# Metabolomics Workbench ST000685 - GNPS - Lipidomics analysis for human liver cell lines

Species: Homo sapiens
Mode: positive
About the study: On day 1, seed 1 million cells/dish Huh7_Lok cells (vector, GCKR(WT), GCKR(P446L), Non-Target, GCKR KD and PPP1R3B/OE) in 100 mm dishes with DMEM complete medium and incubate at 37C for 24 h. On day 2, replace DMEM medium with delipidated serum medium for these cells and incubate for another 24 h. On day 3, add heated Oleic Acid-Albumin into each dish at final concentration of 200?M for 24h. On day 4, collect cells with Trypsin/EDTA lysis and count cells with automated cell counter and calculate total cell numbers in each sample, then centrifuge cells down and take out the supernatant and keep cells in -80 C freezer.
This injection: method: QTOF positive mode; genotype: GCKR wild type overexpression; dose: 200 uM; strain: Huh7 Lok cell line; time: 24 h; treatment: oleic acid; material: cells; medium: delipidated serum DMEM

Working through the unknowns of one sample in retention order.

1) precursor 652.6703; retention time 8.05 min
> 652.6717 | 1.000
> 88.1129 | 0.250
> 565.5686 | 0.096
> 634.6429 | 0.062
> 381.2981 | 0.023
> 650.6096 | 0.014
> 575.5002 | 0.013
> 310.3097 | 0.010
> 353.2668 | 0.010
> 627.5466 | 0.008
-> Small ions: 88.1129 C5H14N+. Ranked ion formulas (unconfirmed): C41H86N3O2+ (score 0.12, explains 47%).

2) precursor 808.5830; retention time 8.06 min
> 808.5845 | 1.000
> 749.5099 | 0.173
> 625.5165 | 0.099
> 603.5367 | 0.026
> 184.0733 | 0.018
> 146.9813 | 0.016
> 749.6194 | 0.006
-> A weak lead: PC 36:2, C44H84NO8P, [M+Na]+.
Fragment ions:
- 808.5845: C44H84NNaO8P+ precursor
- 749.5099: C41H75NaO8P+ loss of C3H9N
- 146.9813: C2H5NaO4P+

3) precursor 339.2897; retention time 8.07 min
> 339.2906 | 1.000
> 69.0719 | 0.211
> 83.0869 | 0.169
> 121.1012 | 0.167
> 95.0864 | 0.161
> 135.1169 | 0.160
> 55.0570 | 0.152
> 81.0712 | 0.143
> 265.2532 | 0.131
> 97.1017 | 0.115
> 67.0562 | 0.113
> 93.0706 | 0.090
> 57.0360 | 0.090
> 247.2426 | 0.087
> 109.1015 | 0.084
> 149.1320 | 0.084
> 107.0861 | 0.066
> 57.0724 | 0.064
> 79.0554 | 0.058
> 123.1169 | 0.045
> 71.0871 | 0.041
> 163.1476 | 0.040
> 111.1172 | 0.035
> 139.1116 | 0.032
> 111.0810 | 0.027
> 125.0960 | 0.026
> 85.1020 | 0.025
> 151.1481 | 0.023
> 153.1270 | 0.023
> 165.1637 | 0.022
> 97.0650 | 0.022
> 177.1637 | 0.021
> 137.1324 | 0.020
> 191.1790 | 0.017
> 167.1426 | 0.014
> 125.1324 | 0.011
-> Composition C21H39O3+; not identified further. Likely class: Glycerolipids. Possibly formed in the source.
Fragment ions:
- 339.2906: C21H39O3+ precursor
- 265.2532: C18H33O+ loss of C3H6O2
- 247.2426: C18H31+ loss of C3H8O3
- 191.1790: C14H23+
- 177.1637: C13H21+
- 167.1426: C11H19O+
- 165.1637: C12H21+
- 163.1476: C12H19+
- 153.1270: C10H17O+
- 151.1481: C11H19+
- 149.1320: C11H17+
- 139.1116: C9H15O+
- 137.1324: C10H17+
- 135.1169: C10H15+
- 125.1324: C9H17+
- 125.0960: C8H13O+
- 123.1169: C9H15+
- 121.1012: C9H13+
- 111.1172: C8H15+
- 111.0810: C7H11O+
- 109.1015: C8H13+
- 107.0861: C8H11+
- 97.1017: C7H13+
- 97.0650: C6H9O+
- 95.0864: C7H11+
- 93.0706: C7H9+
- 85.1020: C6H13+

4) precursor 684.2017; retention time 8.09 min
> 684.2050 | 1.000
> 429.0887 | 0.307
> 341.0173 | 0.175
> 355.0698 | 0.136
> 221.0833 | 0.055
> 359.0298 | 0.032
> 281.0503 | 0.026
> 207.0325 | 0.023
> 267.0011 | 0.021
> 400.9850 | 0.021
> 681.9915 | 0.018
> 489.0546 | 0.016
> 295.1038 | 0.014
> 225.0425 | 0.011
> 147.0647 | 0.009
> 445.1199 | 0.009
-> Reads as siloxane background ion.

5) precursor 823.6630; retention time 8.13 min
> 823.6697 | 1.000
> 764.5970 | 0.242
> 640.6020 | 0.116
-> Composition C46H93N2NaO6P+; not identified further. This scan alone may not settle the call.

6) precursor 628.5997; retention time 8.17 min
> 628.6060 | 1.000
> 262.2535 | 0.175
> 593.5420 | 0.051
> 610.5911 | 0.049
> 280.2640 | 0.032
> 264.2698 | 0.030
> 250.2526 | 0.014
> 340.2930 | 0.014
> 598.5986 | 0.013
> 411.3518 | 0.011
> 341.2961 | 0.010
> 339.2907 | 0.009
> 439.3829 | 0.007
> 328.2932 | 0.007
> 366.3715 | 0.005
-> A weak lead: Cer 42:3;O2, C42H79NO3, [M+H-H2O]+.
Fragment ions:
- 628.6060: C42H78NO2+ precursor
- 610.5911: C42H76NO+ loss of H2O
- 280.2640: C18H34NO+
- 264.2698: C18H34N+
- 262.2535: C18H32N+
- 250.2526: C17H32N+

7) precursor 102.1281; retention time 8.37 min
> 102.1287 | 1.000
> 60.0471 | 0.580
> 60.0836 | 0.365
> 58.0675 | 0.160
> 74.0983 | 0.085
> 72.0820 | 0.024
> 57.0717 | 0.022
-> Tentative composition C6H16N+.

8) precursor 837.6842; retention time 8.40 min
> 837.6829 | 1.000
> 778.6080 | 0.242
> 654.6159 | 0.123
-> A weak lead: SM 42:1;O2, C47H95N2O6P, [M+Na]+.
Fragment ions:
- 837.6829: C47H95N2NaO6P+ precursor
- 778.6080: C44H86NNaO6P+ loss of C3H9N

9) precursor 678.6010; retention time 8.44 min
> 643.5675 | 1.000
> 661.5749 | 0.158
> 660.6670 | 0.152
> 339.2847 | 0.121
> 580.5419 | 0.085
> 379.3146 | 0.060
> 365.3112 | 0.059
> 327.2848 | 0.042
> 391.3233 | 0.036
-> Likely formula C42H76O5 ([M+NH4]+, ion C42H80NO5+). Likely class: Glycerolipids.
Fragment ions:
- 661.5749: C42H77O5+ loss of NH3
- 643.5675: C42H75O4+ loss of H2O + NH3

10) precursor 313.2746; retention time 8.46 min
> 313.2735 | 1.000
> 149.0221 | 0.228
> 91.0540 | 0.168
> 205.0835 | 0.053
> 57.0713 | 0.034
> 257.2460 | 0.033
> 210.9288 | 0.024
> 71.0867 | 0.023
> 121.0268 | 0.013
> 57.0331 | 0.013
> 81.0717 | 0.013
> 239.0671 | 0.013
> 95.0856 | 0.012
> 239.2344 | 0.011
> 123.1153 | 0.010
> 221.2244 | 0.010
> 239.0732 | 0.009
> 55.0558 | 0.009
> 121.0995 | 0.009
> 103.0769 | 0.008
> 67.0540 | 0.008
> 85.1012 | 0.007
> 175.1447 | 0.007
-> Tentative composition C19H37O3+. Possibly formed in the source.

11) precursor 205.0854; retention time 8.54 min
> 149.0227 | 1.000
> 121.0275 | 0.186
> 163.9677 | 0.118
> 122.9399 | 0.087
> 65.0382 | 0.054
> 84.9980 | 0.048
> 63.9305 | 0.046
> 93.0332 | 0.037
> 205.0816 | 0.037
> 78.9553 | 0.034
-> Likely Monobutyl phthalate, CCCCOC(=O)c1ccccc1C(=O)O or a close isomer (C12H14O4, [M+H-H2O]+). Likely class: Benzene and substituted derivatives.
Structure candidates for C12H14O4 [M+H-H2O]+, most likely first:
- 0.39 Monobutyl phthalate, CCCCOC(=O)c1ccccc1C(=O)O
- 0.61 not listed
Fragment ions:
- 149.0227: C8H5O3+ loss of C4H8
- 121.0275: C7H5O2+ loss of C5H8O
- 65.0382: C5H5+

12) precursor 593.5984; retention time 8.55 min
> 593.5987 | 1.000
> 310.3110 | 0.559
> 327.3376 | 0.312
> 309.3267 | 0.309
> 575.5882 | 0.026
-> Likely CCCCCCCCCCCCCCCCCC(=O)NCCNC(=O)CCCCCCCCCCCCCCCCC or a close isomer (C38H76N2O2, [M+H]+). Likely class: Fatty Acyls.
Structure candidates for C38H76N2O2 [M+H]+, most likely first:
- 0.74 CCCCCCCCCCCCCCCCCC(=O)NCCNC(=O)CCCCCCCCCCCCCCCCC
- 0.26 not listed
Fragment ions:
- 593.5987: C38H77N2O2+ precursor
- 575.5882: C38H75N2O+ loss of H2O
- 327.3376: C20H43N2O+
- 310.3110: C20H40NO+
- 309.3267: C20H41N2+

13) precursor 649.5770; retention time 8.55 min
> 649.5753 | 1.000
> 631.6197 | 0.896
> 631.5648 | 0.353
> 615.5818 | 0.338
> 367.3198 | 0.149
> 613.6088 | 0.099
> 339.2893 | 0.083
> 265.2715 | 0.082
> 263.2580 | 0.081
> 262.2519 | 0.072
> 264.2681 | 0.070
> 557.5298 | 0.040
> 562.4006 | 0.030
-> Composition C41H77O5+; not identified further.

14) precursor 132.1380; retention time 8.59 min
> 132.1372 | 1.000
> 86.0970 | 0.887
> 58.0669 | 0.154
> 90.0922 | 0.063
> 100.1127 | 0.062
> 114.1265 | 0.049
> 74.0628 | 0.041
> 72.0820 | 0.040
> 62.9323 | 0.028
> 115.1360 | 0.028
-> Likely formula C7H17NO ([M+H]+, ion C7H18NO+). Likely class: Organonitrogen compounds.
Structure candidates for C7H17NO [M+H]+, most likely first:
- 0.13 N-methyl-N-propylpropan-1-amine oxide, CCC[N+](C)([O-])CCC (in silico)
- 0.87 not listed
Fragment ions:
- 132.1372: C7H18NO+ precursor
- 100.1127: C6H14N+ loss of CH4O
- 90.0922: C4H12NO+ loss of C3H6
- 86.0970: C5H12N+ loss of C2H6O

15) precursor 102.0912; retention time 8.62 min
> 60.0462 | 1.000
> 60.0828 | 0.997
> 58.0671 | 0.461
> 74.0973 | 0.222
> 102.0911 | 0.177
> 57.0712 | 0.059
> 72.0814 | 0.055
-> Tentative composition C5H12NO+. Some main peaks are unassigned, so the spectrum may be mixed.

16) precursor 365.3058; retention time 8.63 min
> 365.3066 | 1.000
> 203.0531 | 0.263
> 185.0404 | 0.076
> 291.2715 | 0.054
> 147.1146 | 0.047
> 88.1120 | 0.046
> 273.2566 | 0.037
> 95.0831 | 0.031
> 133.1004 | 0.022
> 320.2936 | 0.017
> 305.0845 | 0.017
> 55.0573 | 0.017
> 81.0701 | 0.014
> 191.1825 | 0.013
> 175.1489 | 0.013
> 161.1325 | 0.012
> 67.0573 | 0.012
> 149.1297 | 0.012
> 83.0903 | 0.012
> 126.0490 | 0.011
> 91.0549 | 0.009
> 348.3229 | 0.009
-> Small ions: 133.1004 C10H13+, 88.1120 C5H14N+, 81.0701 C6H9+.
